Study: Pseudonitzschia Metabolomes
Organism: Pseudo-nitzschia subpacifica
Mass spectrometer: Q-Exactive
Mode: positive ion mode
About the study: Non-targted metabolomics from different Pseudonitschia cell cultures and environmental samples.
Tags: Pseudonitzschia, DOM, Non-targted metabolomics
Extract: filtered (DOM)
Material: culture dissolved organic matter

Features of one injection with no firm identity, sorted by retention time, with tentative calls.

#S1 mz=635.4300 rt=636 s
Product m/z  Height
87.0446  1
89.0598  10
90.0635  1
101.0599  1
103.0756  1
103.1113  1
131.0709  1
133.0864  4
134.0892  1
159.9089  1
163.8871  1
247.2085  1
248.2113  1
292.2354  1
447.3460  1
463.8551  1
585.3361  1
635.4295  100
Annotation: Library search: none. No confident formula. Low-mass fragments fit 133.0864 C6H13O3+, 131.0709 C6H11O3+, 103.1113 C6H15O+, 103.0756 C5H11O2+, 101.0599 C5H9O2+, 89.0598 C4H9O2+, 87.0446 C4H7O2+. Commonly read as 133.0864 (polyethylene glycol unit), 89.0598 (polyethylene glycol unit), though other structures fit.

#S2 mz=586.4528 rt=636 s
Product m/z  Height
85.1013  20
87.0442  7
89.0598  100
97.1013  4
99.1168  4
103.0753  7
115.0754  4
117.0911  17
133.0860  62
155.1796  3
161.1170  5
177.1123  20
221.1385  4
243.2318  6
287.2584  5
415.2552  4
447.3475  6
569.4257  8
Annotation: [M+NH4]+ of C29H60O10; a weak lead is CCCCCCCCCCCOCCOCCOCCOCCOCCOCCOCCOCCOCCO or something close to it. Class: Organooxygen compounds. (p = 0.59).
Fragment ions: m/z 85.1013 C6H13+; m/z 87.0442 C4H7O2+; m/z 89.0598 C4H9O2+; m/z 97.1013 C7H13+; m/z 103.0753 C5H11O2+; m/z 115.0754 C6H11O2+; m/z 117.0911 C6H13O2+; m/z 133.0860 C6H13O3+; m/z 161.1170 C8H17O3+; m/z 177.1123 C8H17O4+; m/z 243.2318 C15H31O2+; m/z 287.2584 C17H35O3+; m/z 415.2552 C18H39O10+; m/z 569.4257 C29H61O10+ loss of NH3
Ranked candidates for C29H60O10 [M+NH4]+: CCCCCCCCCCCOCCOCCOCCOCCOCCOCCOCCOCCOCCO 59%; something else 41%

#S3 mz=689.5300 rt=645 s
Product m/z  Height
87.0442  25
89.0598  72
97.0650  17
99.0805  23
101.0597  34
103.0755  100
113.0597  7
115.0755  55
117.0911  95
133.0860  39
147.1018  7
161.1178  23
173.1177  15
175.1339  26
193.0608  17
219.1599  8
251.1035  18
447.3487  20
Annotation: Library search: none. No confident formula. Low-mass fragments fit 173.1177 C9H17O3+, 161.1178 C8H17O3+, 147.1018 C7H15O3+, 133.0860 C6H13O3+, 117.0911 C6H13O2+, 115.0755 C6H11O2+, 113.0597 C6H9O2+, 103.0755 C5H11O2+, 101.0597 C5H9O2+, 99.0805 C6H11O+, 97.0650 C6H9O+, 89.0598 C4H9O2+, 87.0442 C4H7O2+. Commonly read as 133.0860 (polyethylene glycol unit), 89.0598 (polyethylene glycol unit), though other structures fit.
